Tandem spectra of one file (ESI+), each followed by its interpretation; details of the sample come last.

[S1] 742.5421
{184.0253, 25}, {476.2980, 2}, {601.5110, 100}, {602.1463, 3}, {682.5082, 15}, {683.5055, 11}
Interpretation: Best ion formula, uncertain: C41H77NO8P+. tR 1196 s.

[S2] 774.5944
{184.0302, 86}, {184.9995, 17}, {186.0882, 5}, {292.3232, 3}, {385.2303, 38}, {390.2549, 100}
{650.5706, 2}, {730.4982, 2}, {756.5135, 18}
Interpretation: Best ion formula, uncertain: C46H80NO8+. This scan alone may not settle the call. tR 1194 s.

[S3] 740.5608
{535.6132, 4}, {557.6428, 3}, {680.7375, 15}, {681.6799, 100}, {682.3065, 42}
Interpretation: Best ion formula, uncertain: C40H80NNaO7P+. This scan alone may not settle the call. Some main peaks are unassigned, so the spectrum may be mixed. tR 1200 s.

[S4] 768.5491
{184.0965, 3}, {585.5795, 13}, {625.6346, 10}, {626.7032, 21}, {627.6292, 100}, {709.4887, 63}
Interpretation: Ion formula C43H77NO8P+; adduct and structure open. What was isolated is the M+2 isotope of that ion. tR 1171 s.

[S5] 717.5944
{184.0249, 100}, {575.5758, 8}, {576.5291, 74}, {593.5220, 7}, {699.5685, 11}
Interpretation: Best ion formula, uncertain: C40H82N2O6P+. This scan alone may not settle the call. tR 1173 s.

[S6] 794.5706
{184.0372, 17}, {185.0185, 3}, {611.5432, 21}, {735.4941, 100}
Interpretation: Best ion formula, uncertain: C43H82NNaO8P+. tR 1198 s.

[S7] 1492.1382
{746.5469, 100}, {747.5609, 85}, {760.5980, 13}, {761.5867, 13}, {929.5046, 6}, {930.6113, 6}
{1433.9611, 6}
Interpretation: Best ion formula, uncertain: C82H161N2O16P2+. Another ion of the same compound would help confirm this. Some main peaks are unassigned, so the spectrum may be mixed. tR 1182 s.

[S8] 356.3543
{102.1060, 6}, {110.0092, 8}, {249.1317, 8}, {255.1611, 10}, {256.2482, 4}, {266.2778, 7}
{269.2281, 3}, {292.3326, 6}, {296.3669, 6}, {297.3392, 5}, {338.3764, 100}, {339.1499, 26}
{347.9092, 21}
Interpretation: Best ion formula, uncertain: C22H46NO2+. Some main peaks are unassigned, so the spectrum may be mixed. tR 1200 s.

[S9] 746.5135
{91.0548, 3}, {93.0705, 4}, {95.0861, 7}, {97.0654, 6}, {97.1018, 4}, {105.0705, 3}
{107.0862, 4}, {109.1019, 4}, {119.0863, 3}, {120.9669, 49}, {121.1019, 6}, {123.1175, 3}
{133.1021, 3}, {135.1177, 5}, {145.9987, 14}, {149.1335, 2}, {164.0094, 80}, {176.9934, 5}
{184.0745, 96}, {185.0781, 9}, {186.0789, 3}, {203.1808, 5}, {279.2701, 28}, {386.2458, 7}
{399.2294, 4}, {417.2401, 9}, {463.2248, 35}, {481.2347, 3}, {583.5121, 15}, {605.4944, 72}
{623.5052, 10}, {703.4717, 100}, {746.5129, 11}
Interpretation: Losses from the precursor: C2H8NO4P to 605.4944. Best ion formula, uncertain: C41H74NNaO7P+. Likely class: Glycerophospholipids. This scan alone may not settle the call. (p = 0.71). tR 1220 s.

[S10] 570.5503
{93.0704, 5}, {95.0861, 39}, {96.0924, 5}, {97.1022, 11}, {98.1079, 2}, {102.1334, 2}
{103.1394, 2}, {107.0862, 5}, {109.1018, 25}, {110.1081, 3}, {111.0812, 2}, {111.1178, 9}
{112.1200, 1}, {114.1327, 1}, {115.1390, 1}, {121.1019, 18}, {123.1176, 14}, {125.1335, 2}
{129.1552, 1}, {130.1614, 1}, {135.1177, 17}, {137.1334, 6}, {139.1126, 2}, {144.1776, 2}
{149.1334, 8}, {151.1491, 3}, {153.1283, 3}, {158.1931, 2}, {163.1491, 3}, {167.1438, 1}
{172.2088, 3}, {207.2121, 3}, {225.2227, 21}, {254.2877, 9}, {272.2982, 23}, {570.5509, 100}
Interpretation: Small ions: 135.1177 C10H15+, 123.1176 C9H15+, 121.1019 C9H13+, 109.1018 C8H13+, 95.0861 C7H11+. tR 1201 s.

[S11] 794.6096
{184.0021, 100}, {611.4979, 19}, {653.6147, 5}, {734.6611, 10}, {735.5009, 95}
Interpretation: Best ion formula, uncertain: C46H85NO7P+. tR 1214 s.

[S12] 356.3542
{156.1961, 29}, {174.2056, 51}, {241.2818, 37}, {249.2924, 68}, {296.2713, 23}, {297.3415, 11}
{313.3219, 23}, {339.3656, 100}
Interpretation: Ion formula C22H46NO2+; adduct and structure open. Some main peaks are unassigned, so the spectrum may be mixed. tR 1162 s.

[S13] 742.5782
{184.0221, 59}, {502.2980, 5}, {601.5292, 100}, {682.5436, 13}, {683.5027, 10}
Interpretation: Best ion formula, uncertain: C42H81NO7P+. This scan alone may not settle the call. tR 1214 s.

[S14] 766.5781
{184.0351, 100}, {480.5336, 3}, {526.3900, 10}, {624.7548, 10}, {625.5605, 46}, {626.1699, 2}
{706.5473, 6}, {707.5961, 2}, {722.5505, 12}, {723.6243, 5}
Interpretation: Losses from the precursor: C2H8NO4P to 625.5605. Best ion formula, uncertain: C44H81NO7P+. This scan alone may not settle the call. tR 1189 s.

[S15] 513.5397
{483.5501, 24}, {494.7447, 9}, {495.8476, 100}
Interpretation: Reads as inorganic or metal-containing ion. This scan alone may not settle the call. (p = 0.78). tR 1190 s.

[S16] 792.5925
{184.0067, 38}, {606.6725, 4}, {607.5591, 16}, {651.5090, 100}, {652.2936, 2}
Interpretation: Best ion formula, uncertain: C46H83NO7P+. This scan alone may not settle the call. tR 1186 s.

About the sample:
Species: Homo sapiens
Acquired on: LTQ Orbitrap Velos
Preparation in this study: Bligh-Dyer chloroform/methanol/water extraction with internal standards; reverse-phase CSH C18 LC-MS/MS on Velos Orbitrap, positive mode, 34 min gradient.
This injection: treatment: viral protein NSP2 plasmid; material: cells; time: 48 h; strain: HEK293T
Data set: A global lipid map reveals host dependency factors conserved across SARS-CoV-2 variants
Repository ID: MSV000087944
